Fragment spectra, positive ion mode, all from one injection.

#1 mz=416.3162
57.072 (2), 88.113 (4), 107.050 (6, C7H7O+), 119.087 (2), 120.087 (2), 135.081 (36, C9H11O+), 138.060 (2), 147.122 (2), 175.108 (3), 191.142 (29, C13H19O+), 193.123 (17, C12H17O2+), 247.206 (13, C17H27O+), 249.188 (7), 255.199 (2), 287.165 (35, C18H23O3+), 339.231 (6, C23H31O2+ (C3H11NO lost)), 343.230 (52), 381.332 (3), 399.240 (5), 399.321 (4), 399.349 (7), 416.318 (100, C26H42NO3+ (precursor))
Annotation: Ion formula C26H42NO3+; adduct and structure open. (p = 0.93). It comes off at 263 s.
Structure candidates for C26H38O3 [M+NH4]+, most likely first: CC(C)(C)c1ccc(OCCCOCCCOc2ccc(C(C)(C)C)cc2)cc1 (in silico) (0.11); not listed (0.89)

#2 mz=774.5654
184.073 (15, C5H15NO4P+), 756.552 (61, C42H79NO8P+ (H2O lost)), 774.563 (100, C42H81NO9P+ (precursor))
Annotation: Tentatively the lipid PS O-36:2 (C42H80NO9P, [M+H]+). (p = 0.53). It comes off at 264 s.

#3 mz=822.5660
184.073 (13, C5H15NO4P+), 804.550 (64, C46H79NO8P+ (H2O lost)), 822.564 (100, C46H81NO9P+ (precursor))
Annotation: Probably PC 38:6;O, C46H80NO9P, as [M+H]+. (p = 0.83). It comes off at 267 s.

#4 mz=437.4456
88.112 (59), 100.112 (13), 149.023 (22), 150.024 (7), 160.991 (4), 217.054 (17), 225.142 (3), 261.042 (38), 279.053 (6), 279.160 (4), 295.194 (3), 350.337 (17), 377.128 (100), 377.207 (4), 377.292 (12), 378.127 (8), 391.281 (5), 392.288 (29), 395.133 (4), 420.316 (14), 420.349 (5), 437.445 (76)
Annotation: By mass alone: 100.112 C6H14N+, 88.112 C5H14N+. It comes off at 269 s.

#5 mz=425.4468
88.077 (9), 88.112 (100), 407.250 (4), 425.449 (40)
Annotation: By mass alone: 88.112 C5H14N+. Ranked ion formulas (unconfirmed): C27H57N2O+ (54% of fragment height). It comes off at 273 s.

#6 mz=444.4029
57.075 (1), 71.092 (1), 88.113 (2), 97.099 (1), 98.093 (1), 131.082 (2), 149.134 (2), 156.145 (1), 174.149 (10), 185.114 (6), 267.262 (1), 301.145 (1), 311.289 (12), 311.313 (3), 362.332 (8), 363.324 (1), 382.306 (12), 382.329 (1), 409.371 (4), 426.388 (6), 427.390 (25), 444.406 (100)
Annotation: Best ion formula, uncertain: C26H54NO4+. A better scan would help confirm this. It comes off at 273 s.

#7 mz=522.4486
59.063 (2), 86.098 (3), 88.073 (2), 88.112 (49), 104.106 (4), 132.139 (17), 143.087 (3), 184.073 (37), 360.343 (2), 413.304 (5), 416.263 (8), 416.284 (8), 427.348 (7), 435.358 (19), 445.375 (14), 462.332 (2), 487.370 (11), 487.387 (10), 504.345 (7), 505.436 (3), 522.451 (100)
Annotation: By mass alone: 132.139 C7H18NO+, 104.106 C5H14NO+, 88.112 C5H14N+. It comes off at 274 s.

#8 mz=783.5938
126.022 (4), 337.251 (5), 355.265 (5), 393.296 (2), 462.267 (26), 480.278 (100), 498.289 (53, C26H44NO6S+), 766.562 (45, C44H80NO7S+ (NH3 lost)), 783.583 (75, C44H83N2O7S+ (precursor))
Annotation: C44H83N2O7S+; most likely C44H79NO7S as [M+NH4]+. No structure assigned. (p = 0.81). It comes off at 275 s.
Structure candidates for C44H79NO7S [M+NH4]+, most likely first: CCCCCCCCC=CCCCCCCCCOC1CCC2(C)C(C1)CC(O)C1C2CC(O)C2(C)C(C(C)CCC(=O)NCCS(=O)(=O)O)CCC12 (in silico) (0.18); not listed (0.82)

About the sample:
Source: Mus musculus
Time: 16 weeks of age
Treatment: control diet
Strain: C57BL/6
Material: plasma
Title: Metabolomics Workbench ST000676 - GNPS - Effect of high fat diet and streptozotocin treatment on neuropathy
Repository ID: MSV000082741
